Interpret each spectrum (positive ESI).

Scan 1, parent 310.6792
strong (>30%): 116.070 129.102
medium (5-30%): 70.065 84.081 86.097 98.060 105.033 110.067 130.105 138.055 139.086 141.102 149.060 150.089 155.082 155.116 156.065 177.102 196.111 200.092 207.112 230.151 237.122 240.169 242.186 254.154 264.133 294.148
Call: By mass alone: 86.097 C5H12N+, 84.081 C5H10N+, 70.065 C4H8N+. Commonly read as 84.081 (lysine or pipecolate immonium), though other structures fit. Retention 1.6 min.

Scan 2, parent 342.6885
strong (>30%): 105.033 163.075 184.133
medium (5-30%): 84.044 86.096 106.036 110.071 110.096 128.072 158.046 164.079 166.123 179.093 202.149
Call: By mass alone: 128.072 C6H10NO2+, 86.096 C5H12N+. Retention 1.3 min.

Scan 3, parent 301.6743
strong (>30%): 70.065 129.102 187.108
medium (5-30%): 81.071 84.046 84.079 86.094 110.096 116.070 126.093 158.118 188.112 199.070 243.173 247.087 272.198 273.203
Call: By mass alone: 84.079 C5H10N+, 84.046 C4H6NO+, 81.071 C6H9+, 70.065 C4H8N+. Commonly read as 70.065 (proline immonium), though other structures fit. Retention 1.6 min.

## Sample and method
Organism: Homo sapiens
MS platform: maXis
Preparation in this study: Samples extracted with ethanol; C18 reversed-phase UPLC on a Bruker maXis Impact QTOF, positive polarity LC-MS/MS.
Clinical group: healthy late preterm infant
Material: feces
Method: C18 RP-UPLC maXis Impact positive mode
